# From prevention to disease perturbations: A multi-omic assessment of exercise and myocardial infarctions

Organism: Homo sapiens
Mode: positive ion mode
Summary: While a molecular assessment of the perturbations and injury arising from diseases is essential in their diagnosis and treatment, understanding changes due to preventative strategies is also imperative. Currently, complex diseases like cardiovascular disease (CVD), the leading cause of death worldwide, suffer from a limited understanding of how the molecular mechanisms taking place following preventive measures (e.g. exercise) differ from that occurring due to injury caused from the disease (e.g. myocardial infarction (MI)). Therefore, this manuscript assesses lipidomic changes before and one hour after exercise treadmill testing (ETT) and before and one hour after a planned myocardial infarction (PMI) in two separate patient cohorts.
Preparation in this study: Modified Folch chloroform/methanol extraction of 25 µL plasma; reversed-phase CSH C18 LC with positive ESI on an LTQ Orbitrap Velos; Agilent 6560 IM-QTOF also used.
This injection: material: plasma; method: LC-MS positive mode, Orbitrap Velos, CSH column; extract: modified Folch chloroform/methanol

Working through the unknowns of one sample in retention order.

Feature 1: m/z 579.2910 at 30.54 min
strong (>30%): 95.085 [C7H11+] 109.101 [C8H13+] 301.140 [C16H22NaO4+]
medium (5-30%): 96.088 97.101 [C7H13+] 111.117 [C8H15+] 121.100 [C9H13+] 123.117 [C9H15+] 135.117 [C10H15+] 239.236 [C16H31O+] 579.283
weak (<5%): 123.923 128.953 137.939 158.118 159.051 169.864 246.258 349.907
Interpretation: Ion formula probably C32H44NaO8+. Estimated probability 0.59.

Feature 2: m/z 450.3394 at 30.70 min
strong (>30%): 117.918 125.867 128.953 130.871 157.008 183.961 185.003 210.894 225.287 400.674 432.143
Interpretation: Ion formula probably C26H45N2O4+. The selected precursor is its M+1 isotope peak.

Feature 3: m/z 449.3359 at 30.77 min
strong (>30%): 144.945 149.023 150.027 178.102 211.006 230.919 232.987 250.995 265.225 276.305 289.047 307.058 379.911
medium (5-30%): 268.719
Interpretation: Ion formula probably C26H45N2O4+. A better scan would help confirm this.
